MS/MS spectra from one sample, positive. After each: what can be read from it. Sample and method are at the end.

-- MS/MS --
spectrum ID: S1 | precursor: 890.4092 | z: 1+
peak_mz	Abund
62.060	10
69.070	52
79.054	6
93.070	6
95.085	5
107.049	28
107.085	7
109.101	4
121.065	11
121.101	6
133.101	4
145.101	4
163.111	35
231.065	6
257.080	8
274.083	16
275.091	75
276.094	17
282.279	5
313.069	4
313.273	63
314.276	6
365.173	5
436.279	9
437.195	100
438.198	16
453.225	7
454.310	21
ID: Small ions: 163.111 C11H15O+, 121.065 C8H9O+, 107.085 C8H11+, 107.049 C7H7O+, 93.070 C7H9+, 79.054 C6H7+, 69.070 C5H9+, 62.060 C2H8NO+. No confident formula. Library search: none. Observed at 384 s.

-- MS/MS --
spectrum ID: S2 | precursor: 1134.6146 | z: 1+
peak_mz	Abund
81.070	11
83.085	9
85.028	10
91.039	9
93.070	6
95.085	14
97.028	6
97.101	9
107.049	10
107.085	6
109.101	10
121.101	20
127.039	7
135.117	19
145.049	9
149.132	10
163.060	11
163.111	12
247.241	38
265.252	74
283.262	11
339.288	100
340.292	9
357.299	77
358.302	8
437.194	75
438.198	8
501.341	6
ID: Small ions: 163.111 C11H15O+, 163.060 C6H11O5+, 149.132 C11H17+, 145.049 C6H9O4+, 135.117 C10H15+, 127.039 C6H7O3+, 109.101 C8H13+, 107.085 C8H11+, 107.049 C7H7O+, 97.101 C7H13+, 97.028 C5H5O2+, 95.085 C7H11+, 93.070 C7H9+, 91.039 C3H7O3+, 85.028 C4H5O2+, 83.085 C6H11+, 81.070 C6H9+. No confident formula. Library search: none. Observed at 385 s.

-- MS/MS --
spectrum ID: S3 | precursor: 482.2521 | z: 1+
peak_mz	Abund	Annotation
69.070	77	C5H9+
93.070	6	C7H9+
95.049	5	C6H7O+
107.049	34	C7H7O+
121.065	16	C8H9O+
121.101	5
163.111	21	C11H15O+
275.091	10	C15H15O5+
309.297	10
365.173	7	C23H25O4+ (loss of C5H11NO2)
437.195	100	C26H29O6+ (loss of C2H7N)
438.198	17
ID: Tentative composition C28H36NO6+. Estimated probability 0.63. Observed at 379 s.

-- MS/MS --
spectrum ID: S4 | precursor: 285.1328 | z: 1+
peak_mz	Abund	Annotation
71.085	85	C5H11+
81.033	11	C5H5O+
81.070	6	C6H9+
95.085	4	C7H11+ (loss of C7H10O6)
99.080	100	C6H11O+ (loss of C8H10O5)
109.028	10	C6H5O2+ (loss of C8H16O4)
121.101	4
127.039	9	C6H7O3+ (loss of C8H14O3)
241.194	5
267.211	5
285.133	19	C14H21O6+ (precursor)
ID: Tentative composition C14H21O6+. Estimated probability 0.82. Observed at 376 s.
Structure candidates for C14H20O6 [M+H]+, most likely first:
- 0.13 CC(=O)OC1COC2C1OC1OC3(CCCCC3)OC12
- 0.87 something else

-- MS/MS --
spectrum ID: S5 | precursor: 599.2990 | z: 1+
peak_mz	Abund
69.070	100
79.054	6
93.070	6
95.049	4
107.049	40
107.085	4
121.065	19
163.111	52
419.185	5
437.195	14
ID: Candidate ion formulas, none certain: C37H43O7+ (92% of fragment height). Top candidate: [M+H]+ of C37H42O7. Assuming C37H43O7+: fragments: 437.195 C26H29O6+, 419.185 C26H27O5+, 163.111 C11H15O+, 121.065 C8H9O+, 107.085 C8H11+, 107.049 C7H7O+, 95.049 C6H7O+, 93.070 C7H9+, 79.054 C6H7+, 69.070 C5H9+. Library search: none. Observed at 384 s.

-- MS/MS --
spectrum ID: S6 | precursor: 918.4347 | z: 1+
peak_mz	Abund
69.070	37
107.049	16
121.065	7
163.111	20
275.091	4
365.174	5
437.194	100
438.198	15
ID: Small ions: 163.111 C11H15O+, 121.065 C8H9O+, 107.049 C7H7O+, 69.070 C5H9+. No confident formula. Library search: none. Observed at 383 s.

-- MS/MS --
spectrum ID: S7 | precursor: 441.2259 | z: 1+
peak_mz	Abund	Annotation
67.054	3	C5H7+
69.070	8	C5H9+
81.070	8	C6H9+
107.049	3	C7H7O+
121.101	3
123.117	3	C9H15+
145.064	6	C10H9O+
159.080	3	C11H11O+
163.111	3	C11H15O+
173.059	2	C11H9O2+
174.067	17	C11H10O2+•
175.074	3	C11H11O2+
187.075	5	C12H11O2+
203.106	3	C13H15O2+
205.085	3	C12H13O3+
215.070	3	C13H11O3+
219.101	2	C13H15O3+
231.101	3	C14H15O3+
233.116	3	C14H17O3+
245.117	5	C15H17O3+ (loss of C11H16O3)
259.096	7	C15H15O4+ (loss of C11H18O2)
277.106	9	C15H17O5+ (loss of C11H16O)
325.215	4	C22H29O2+ (loss of C4H4O4)
369.241	26	C24H33O3+ (loss of C2O3)
370.245	4
397.197	10
423.215	3	C26H31O5+ (loss of H2O)
441.226	100	C26H33O6+ (precursor)
ID: Ion C26H33O6+, likely [M+H]+ of C26H32O6; structure open. Estimated probability 0.75. Observed at 377 s.

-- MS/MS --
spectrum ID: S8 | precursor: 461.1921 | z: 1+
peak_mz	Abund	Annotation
69.070	2	C5H9+
93.070	1	C7H9+
95.085	1	C7H11+
107.085	1	C8H11+
119.085	1	C9H11+
121.101	1
163.111	1	C11H15O+
168.065	1
241.083	1	C13H14NaO3+
248.055	1
287.200	1	C19H27O2+ (loss of C7H3NaO4)
296.065	2	C15H13NaO5+•
297.069	2
298.076	1
299.088	3	C15H16NaO5+ (loss of C11H14O)
325.067	11	C16H14NaO6+ (loss of C10H16)
326.070	1
407.254	1
417.206	1
419.218	6
420.220	3
425.266	2
443.275	2
461.192	100	C26H30NaO6+ (precursor)
ID: Tentative composition C26H30NaO6+. This scan alone may not settle the call. Estimated probability 0.76. Observed at 375 s.

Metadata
Organism or sample type: Alternaria
Mass spectrometer: Q Exactive
Run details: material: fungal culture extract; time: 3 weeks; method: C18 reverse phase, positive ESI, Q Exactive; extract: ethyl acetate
Data set: Chemical and Genetic Fungal Diversity
Tags: LCMS, ALTERNARIA
